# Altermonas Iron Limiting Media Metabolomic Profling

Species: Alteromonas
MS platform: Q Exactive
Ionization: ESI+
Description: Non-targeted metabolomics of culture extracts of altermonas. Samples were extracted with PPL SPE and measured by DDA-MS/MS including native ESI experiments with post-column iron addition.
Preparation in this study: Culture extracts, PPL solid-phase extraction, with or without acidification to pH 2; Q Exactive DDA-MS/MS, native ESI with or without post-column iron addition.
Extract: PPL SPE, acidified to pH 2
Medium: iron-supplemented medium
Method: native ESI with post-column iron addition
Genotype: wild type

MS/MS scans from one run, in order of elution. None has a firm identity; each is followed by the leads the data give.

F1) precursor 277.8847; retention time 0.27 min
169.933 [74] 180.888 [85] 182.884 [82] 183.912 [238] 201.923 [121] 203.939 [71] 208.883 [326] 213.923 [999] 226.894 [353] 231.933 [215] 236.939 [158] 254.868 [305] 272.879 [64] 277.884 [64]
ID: Reads as inorganic or metal-containing ion.

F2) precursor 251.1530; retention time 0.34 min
82.053 [24] 86.097 [104][C5H12N+] 104.071 [24][C4H10NO2+] 110.072 [423][C5H8N3+] 120.081 [295][C8H10N+] 137.107 [20][C8H13N2+] 138.066 [21][C6H8N3O+] 149.940 [18] 166.061 [167][C7H8N3O2+ (loss of C5H11N)] 178.134 [151][C10H16N3+ (loss of C2H3NO2)] 180.102 [83][C10H14NO2+ (loss of C2H5N3)] 206.130 [18] 223.156 [112][C11H19N4O+ (loss of CO)] 234.124 [65][C12H16N3O2+ (loss of NH3)] 251.150 [999][C12H19N4O2+ precursor]
ID: Likely formula C12H18N4O2 ([M+H]+, ion C12H19N4O2+).

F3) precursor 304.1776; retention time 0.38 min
86.097 [341][C5H12N+] 98.061 [80][C5H8NO+] 120.081 [50][C8H10N+] 127.050 [80][C5H7N2O2+] 132.102 [177][C6H14NO2+] 143.118 [67][C7H15N2O+] 145.061 [89] 173.056 [97] 189.124 [46] 200.107 [42][C13H14NO+] 201.123 [42] 217.134 [249][C13H17N2O+ (loss of C2H5N3O)] 240.134 [100] 244.144 [63][C14H18N3O+ (loss of CH4N2O)] 245.129 [913][C14H17N2O2+ (loss of CH5N3)] 263.139 [61] 287.150 [146][C15H19N4O2+ (loss of NH3)] 304.177 [999][C15H22N5O2+ precursor]
ID: Tentatively N=C(N)NCCCC1NC(=O)C(Cc2ccccc2)NC1=O or a related isomer (C15H21N5O2, [M+H]+). Class: Carboxylic acids and derivatives.
Ranked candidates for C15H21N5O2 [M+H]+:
  0.42 N=C(N)NCCCC1NC(=O)C(Cc2ccccc2)NC1=O
  0.58 something else

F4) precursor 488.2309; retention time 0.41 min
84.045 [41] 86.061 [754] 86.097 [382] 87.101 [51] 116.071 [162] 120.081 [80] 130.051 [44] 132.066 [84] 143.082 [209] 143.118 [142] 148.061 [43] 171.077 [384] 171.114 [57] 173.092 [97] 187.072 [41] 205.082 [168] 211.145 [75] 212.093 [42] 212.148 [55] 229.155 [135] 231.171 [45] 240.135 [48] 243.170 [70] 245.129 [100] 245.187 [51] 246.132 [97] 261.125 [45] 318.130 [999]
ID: Small ions: 173.092 C7H13N2O3+, 171.077 C7H11N2O3+, 143.118 C7H15N2O+, 143.082 C6H11N2O2+, 132.066 C5H10NO3+, 120.081 C8H10N+, 116.071 C5H10NO2+, 86.097 C5H12N+, 86.061 C4H8NO+.

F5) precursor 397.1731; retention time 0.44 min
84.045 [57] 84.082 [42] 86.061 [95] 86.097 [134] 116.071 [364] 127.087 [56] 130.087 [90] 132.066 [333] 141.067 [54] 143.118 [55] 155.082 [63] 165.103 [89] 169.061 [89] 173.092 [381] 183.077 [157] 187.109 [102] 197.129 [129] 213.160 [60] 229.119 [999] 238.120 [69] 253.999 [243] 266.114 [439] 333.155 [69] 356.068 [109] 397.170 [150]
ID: Small ions: 173.092 C7H13N2O3+, 169.061 C7H9N2O3+, 165.103 C9H13N2O+, 155.082 C7H11N2O2+, 143.118 C7H15N2O+, 132.066 C5H10NO3+, 130.087 C6H12NO2+, 127.087 C6H11N2O+, 116.071 C5H10NO2+, 86.097 C5H12N+.

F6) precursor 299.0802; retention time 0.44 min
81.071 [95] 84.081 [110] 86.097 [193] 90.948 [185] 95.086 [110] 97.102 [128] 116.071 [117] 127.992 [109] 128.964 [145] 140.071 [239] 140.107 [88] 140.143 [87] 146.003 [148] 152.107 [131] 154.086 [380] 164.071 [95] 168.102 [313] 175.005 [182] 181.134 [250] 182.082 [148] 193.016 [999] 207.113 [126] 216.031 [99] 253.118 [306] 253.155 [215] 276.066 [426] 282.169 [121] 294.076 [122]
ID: Reads as iron adduct ion (FeC12H21NO4+).

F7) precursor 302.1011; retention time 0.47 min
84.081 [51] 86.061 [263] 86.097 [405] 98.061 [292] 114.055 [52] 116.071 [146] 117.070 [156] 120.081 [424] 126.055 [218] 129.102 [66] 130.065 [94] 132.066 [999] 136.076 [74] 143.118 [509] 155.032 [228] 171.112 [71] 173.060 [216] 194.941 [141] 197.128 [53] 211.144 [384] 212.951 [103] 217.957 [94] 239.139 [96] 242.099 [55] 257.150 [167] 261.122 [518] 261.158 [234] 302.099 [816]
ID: Small ions: 143.118 C7H15N2O+, 136.076 C8H10NO+, 132.066 C5H10NO3+, 130.065 C9H8N+, 126.055 C6H8NO2+, 120.081 C8H10N+, 117.070 C9H9+, 116.071 C5H10NO2+, 114.055 C5H8NO2+, 98.061 C5H8NO+, 86.097 C5H12N+, 86.061 C4H8NO+, 84.081 C5H10N+.

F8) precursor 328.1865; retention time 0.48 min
86.097 [66][C5H12N+] 91.055 [53][C7H7+] 98.984 [65] 116.071 [72][C5H10NO2+] 119.050 [68][C8H7O+] 120.081 [678][C8H10N+] 136.076 [999][C8H10NO+] 166.086 [63][C9H12NO2+] 170.081 [104][C8H12NO3+] 182.082 [57][C9H12NO3+] 198.076 [188][C9H12NO4+] 212.091 [57][C10H14NO4+] 301.086 [81] 312.163 [116]
ID: Ion formula probably C15H26N3O5+.
